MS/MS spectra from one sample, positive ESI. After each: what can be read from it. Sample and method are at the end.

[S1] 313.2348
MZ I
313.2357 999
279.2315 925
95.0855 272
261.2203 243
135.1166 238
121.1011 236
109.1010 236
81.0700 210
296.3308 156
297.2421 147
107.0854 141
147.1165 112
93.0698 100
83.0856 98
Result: C16H34NaO4+; most likely C16H34O4 as [M+Na]+. No structure assigned. This ion alone may not settle the call. Retention time: 623 s.
Assigned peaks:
313.2357 = precursor
147.1165 = C11H15+
135.1166 = C10H15+
121.1011 = C9H13+
109.1010 = C8H13+
107.0854 = C8H11+
95.0855 = C7H11+
93.0698 = C7H9+
83.0856 = C6H11+
81.0700 = C6H9+

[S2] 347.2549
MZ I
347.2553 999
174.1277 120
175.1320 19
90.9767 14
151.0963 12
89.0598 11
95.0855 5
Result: Fragments with one fitting formula: 89.0598 C4H9O2+. No formula scored well. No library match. Retention time: 648 s.

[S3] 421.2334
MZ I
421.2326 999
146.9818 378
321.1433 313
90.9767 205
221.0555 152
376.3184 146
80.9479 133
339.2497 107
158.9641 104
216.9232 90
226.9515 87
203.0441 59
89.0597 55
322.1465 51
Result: Tentatively Tri(butoxyethyl)phosphate, CCCCOCCOP(=O)(OCCOCCCC)OCCOCCCC (C18H39O7P, [M+Na]+). Likely class: Organic phosphoric acids and derivatives. Retention time: 641 s.
Candidates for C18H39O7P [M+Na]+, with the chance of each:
Tri(butoxyethyl)phosphate, CCCCOCCOP(=O)(OCCOCCCC)OCCOCCCC 0.65
not listed 0.35
Assigned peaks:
421.2326 = precursor
339.2497 = C18H36NaO4+ (H3O3P lost)
321.1433 = C12H27NaO6P+
221.0555 = C6H15NaO5P+
203.0441 = C6H13NaO4P+
146.9818 = C2H5NaO4P+
89.0597 = C4H9O2+

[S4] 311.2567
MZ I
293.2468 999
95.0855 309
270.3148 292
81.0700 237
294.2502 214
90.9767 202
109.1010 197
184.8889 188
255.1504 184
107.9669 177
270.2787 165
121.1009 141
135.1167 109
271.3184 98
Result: Best ion formula, uncertain: C19H35O3+. Retention time: 628 s.
Assigned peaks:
293.2468 = C19H33O2+ (H2O lost)
135.1167 = C10H15+
121.1009 = C9H13+
109.1010 = C8H13+
95.0855 = C7H11+
81.0700 = C6H9+

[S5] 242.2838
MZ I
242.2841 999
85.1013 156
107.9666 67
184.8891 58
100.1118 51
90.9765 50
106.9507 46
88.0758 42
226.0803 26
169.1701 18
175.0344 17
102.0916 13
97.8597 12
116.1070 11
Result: The ion is C16H36N+. Retention time: 656 s.

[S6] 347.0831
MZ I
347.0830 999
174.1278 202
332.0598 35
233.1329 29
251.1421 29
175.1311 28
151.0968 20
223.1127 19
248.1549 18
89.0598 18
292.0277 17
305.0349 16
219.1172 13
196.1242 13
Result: Fragments with one fitting formula: 89.0598 C4H9O2+. No formula scored well. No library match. Retention time: 651 s.

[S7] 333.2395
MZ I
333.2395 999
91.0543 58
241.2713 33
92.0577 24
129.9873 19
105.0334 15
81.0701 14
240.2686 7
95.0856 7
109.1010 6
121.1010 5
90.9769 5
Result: Tentatively the lipid FA 19:2;O (C19H34O3, [M+Na]+). Retention time: 627 s.
Assigned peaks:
333.2395 = precursor
121.1010 = C9H13+
109.1010 = C8H13+
105.0334 = C7H5O+
95.0856 = C7H11+
91.0543 = C7H7+
81.0701 = C6H9+

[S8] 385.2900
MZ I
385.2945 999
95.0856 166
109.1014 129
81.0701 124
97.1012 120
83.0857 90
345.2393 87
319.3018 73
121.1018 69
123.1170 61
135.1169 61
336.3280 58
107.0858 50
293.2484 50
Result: Fragments with one fitting formula: 135.1169 C10H15+, 123.1170 C9H15+, 121.1018 C9H13+, 109.1014 C8H13+, 107.0858 C8H11+, 97.1012 C7H13+, 95.0856 C7H11+, 83.0857 C6H11+, 81.0701 C6H9+. Formula candidates: C29H37+, score 0.12. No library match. Retention time: 656 s.

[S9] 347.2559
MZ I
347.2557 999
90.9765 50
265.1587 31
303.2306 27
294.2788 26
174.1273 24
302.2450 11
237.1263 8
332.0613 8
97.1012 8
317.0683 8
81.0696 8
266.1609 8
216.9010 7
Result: Fragments with one fitting formula: 97.1012 C7H13+, 81.0696 C6H9+. No formula scored well. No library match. Retention time: 632 s.

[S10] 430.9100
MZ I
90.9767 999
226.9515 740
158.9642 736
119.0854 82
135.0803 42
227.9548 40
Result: Reads as inorganic or metal-containing ion. Retention time: 612 s.

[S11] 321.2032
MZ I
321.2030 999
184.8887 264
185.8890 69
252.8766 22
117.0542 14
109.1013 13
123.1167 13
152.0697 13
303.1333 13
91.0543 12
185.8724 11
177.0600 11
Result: Best ion formula, uncertain: C17H30NaO4+. This ion alone may not settle the call. Retention time: 609 s.

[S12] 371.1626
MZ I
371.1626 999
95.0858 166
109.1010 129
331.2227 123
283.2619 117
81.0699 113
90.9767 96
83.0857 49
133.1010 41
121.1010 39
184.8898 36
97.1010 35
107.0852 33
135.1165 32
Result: Reads as metal adduct ion. A better scan would help confirm this. Retention time: 647 s.

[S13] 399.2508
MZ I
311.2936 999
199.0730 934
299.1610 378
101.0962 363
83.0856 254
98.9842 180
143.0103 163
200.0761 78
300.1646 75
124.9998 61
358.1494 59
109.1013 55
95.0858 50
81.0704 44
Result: The ion is C18H40O7P+. Retention time: 636 s.
Assigned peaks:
299.1610 = C12H28O6P+
199.0730 = C6H16O5P+
143.0103 = C2H8O5P+
124.9998 = C2H6O4P+
109.1013 = C8H13+
101.0962 = C6H13O+
98.9842 = H4O4P+
95.0858 = C7H11+
83.0856 = C6H11+
81.0704 = C6H9+

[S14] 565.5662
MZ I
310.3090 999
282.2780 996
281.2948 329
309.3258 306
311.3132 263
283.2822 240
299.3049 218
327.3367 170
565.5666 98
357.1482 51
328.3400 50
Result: The ion is C36H73N2O2+. Likely class: Fatty Acyls. Retention time: 658 s.
Assigned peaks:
565.5666 = precursor
327.3367 = C20H43N2O+
309.3258 = C20H41N2+
299.3049 = C18H39N2O+
282.2780 = C18H36NO+
281.2948 = C18H37N2+

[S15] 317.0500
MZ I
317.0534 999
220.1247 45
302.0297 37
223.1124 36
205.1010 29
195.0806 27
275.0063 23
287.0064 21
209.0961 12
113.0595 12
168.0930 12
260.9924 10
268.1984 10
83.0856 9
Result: Fragments with one fitting formula: 83.0856 C6H11+. No formula scored well. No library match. Retention time: 611 s.

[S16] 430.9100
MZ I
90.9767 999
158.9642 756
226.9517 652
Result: Reads as inorganic or metal-containing ion. Retention time: 644 s.

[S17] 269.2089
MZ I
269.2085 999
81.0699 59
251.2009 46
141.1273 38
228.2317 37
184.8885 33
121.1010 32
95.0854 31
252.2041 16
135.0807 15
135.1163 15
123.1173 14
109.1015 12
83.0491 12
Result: Best ion formula, uncertain: C14H30NaO3+. This ion alone may not settle the call. Retention time: 621 s.
Assigned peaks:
269.2085 = precursor
141.1273 = C9H17O+
135.1163 = C10H15+
123.1173 = C9H15+
121.1010 = C9H13+
109.1015 = C8H13+
95.0854 = C7H11+
83.0491 = C5H7O+
81.0699 = C6H9+

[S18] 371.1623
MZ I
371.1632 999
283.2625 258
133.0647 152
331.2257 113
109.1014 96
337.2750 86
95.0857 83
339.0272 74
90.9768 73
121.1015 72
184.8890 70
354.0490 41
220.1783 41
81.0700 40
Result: Fragments with one fitting formula: 121.1015 C9H13+, 109.1014 C8H13+, 95.0857 C7H11+, 81.0700 C6H9+. No formula scored well. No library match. Retention time: 635 s.

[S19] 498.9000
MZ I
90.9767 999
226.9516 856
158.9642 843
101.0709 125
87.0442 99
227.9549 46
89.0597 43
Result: Likely salt cluster ion: C7H3O10F6Na6+. Retention time: 642 s.

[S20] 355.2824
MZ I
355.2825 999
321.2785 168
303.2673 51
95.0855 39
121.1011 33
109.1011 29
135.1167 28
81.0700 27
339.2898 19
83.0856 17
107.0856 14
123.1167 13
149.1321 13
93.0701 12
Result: The ion is C19H40NaO4+. This ion alone may not settle the call. Retention time: 658 s.

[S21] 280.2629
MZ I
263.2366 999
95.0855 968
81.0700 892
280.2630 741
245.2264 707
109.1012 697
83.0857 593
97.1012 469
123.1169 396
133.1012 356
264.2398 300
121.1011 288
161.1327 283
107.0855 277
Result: Likely the lipid FA 18:2 amide (C18H33NO, [M+H]+). Retention time: 656 s.
Assigned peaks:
280.2630 = precursor
263.2366 = C18H31O+ (NH3 lost)
245.2264 = C18H29+ (H2O + NH3 lost)
133.1012 = C10H13+
123.1169 = C9H15+
121.1011 = C9H13+
109.1012 = C8H13+
107.0855 = C8H11+
97.1012 = C7H13+
95.0855 = C7H11+
83.0857 = C6H11+
81.0700 = C6H9+

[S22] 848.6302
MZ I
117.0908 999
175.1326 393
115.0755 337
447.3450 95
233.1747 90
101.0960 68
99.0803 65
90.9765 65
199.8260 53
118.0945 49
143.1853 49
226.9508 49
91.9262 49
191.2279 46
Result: [M+NH4]+ of C42H86O15, probably CC(O)COC(C)COC(C)COC(C)COC(C)COC(C)COC(C)COC(C)COC(C)COC(C)COC(C)COC(C)COC(C)COC(C)CO. Retention time: 620 s.
Candidates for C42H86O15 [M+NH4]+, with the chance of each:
CC(O)COC(C)COC(C)COC(C)COC(C)COC(C)COC(C)COC(C)COC(C)COC(C)COC(C)COC(C)COC(C)COC(C)CO 0.76
not listed 0.24
Assigned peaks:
447.3450 = C28H47O4+
233.1747 = C12H25O4+
175.1326 = C9H19O3+
117.0908 = C6H13O2+
115.0755 = C6H11O2+
101.0960 = C6H13O+
99.0803 = C6H11O+

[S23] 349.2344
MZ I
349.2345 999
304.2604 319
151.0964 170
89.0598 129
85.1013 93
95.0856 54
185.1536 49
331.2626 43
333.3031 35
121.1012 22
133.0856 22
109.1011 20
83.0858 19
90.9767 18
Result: Best ion formula, uncertain: C19H34NaO4+. This ion alone may not settle the call. Retention time: 646 s.
Assigned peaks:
349.2345 = precursor
185.1536 = C11H21O2+
151.0964 = C6H15O4+
121.1012 = C9H13+
109.1011 = C8H13+
95.0856 = C7H11+
85.1013 = C6H13+
83.0858 = C6H11+

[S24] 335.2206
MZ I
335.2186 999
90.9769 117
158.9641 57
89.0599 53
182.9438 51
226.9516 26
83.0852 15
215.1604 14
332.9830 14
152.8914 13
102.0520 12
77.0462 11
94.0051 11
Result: Best ion formula, uncertain: C18H32NaO4+. A better scan would help confirm this. Retention time: 614 s.

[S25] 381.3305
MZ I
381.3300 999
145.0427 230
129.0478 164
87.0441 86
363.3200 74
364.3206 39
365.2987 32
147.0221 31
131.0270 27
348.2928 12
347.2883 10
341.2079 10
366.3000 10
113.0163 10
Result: Precursor loses H2O to 363.3200. Fragments with one fitting formula: 87.0441 C4H7O2+. No formula scored well. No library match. Retention time: 628 s.

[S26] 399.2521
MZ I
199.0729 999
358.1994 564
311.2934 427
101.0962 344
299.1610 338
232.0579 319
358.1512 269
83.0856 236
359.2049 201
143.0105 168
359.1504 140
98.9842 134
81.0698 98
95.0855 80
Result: [M+H]+ of C18H39O7P, probably Tri(butoxyethyl)phosphate, CCCCOCCOP(=O)(OCCOCCCC)OCCOCCCC. Retention time: 645 s.
Candidates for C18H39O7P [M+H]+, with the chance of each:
Tri(butoxyethyl)phosphate, CCCCOCCOP(=O)(OCCOCCCC)OCCOCCCC 0.79
not listed 0.21
Assigned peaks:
299.1610 = C12H28O6P+ from *OP(=O)(OCCOCCCC)OCCOCCCC
199.0729 = C6H16O5P+
143.0105 = C2H8O5P+
101.0962 = C6H13O+ from *CCOCCCC
98.9842 = H4O4P+
95.0855 = C7H11+
83.0856 = C6H11+
81.0698 = C6H9+

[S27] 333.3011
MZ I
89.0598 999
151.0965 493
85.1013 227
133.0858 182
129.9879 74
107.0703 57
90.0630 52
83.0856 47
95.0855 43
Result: Tentatively 2-[2-(2-tridecoxyethoxy)ethoxy]ethanol, CCCCCCCCCCCCCOCCOCCOCCO or a related isomer (C19H40O4, [M+H]+). Retention time: 659 s.
Candidates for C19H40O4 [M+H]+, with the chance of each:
2-[2-(2-tridecoxyethoxy)ethoxy]ethanol, CCCCCCCCCCCCCOCCOCCOCCO 0.62
2-[2-[2-(11-methyldodecoxy)ethoxy]ethoxy]ethanol, CC(C)CCCCCCCCCCOCCOCCOCCO 0.04
not listed 0.34
Assigned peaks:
151.0965 = C6H15O4+
107.0703 = C4H11O3+
95.0855 = C7H11+
85.1013 = C6H13+
83.0856 = C6H11+

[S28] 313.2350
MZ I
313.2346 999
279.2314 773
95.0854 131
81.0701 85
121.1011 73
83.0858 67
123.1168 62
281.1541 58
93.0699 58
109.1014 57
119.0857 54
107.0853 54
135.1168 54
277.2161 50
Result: The ion is C16H34NaO4+. This ion alone may not settle the call. Retention time: 611 s.

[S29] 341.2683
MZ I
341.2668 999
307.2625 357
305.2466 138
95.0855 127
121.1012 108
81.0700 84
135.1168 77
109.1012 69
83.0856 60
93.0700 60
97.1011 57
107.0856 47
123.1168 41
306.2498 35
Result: The ion is C20H37O4+. Retention time: 640 s.
Assigned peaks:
341.2668 = precursor
305.2466 = C20H33O2+ (2 H2O lost)
135.1168 = C10H15+
123.1168 = C9H15+
121.1012 = C9H13+
109.1012 = C8H13+
107.0856 = C8H11+
97.1011 = C7H13+
95.0855 = C7H11+
93.0700 = C7H9+
83.0856 = C6H11+
81.0700 = C6H9+

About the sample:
MS platform: Q Exactive
Study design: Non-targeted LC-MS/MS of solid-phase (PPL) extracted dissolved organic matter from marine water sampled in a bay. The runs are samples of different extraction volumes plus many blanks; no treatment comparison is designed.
Sample metadata: run type: blank; method: positive mode
Project: Marine DOM Hawaii K-Bay Survey
